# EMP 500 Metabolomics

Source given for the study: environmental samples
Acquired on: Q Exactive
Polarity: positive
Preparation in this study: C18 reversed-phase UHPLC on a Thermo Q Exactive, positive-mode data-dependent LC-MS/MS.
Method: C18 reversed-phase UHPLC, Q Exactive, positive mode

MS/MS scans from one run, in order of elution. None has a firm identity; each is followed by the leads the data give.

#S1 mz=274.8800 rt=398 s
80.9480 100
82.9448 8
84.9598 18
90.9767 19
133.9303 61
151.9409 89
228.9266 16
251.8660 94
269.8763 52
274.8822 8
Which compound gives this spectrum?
Reads as inorganic or metal-containing ion. Estimated probability 0.80.

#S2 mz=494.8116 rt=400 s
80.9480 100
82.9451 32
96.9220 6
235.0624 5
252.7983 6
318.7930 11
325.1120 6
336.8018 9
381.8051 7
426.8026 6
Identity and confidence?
Reads as inorganic or metal-containing ion. Estimated probability 0.80.

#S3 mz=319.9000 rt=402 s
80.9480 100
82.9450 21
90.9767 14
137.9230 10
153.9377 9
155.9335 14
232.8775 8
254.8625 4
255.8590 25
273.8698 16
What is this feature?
Reads as inorganic or metal-containing ion. Estimated probability 0.65.

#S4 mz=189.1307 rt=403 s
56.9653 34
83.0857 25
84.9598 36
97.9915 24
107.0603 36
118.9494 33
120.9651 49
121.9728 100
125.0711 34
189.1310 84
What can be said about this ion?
Best ion formula, uncertain: C10H21OS+. This spectrum alone may not be enough to confirm it. Much of the strong signal is not assigned to this ion.

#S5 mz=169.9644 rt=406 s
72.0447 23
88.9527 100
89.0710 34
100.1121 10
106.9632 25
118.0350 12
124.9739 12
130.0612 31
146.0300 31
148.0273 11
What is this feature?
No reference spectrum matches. No confident formula.

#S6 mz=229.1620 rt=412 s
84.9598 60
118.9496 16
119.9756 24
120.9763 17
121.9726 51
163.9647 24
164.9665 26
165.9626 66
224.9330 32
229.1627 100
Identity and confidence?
Best ion formula, uncertain: C13H25OS+. This spectrum alone may not be enough to confirm it. Much of the strong signal is not assigned to this ion.

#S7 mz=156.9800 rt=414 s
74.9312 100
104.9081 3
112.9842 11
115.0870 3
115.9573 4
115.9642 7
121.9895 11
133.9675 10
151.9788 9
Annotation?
Reads as inorganic or metal-containing ion. Estimated probability 0.80.

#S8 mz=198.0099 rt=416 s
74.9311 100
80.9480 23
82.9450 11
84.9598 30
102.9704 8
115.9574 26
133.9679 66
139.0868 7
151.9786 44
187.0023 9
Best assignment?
Reads as inorganic or metal-containing ion. Estimated probability 0.80.
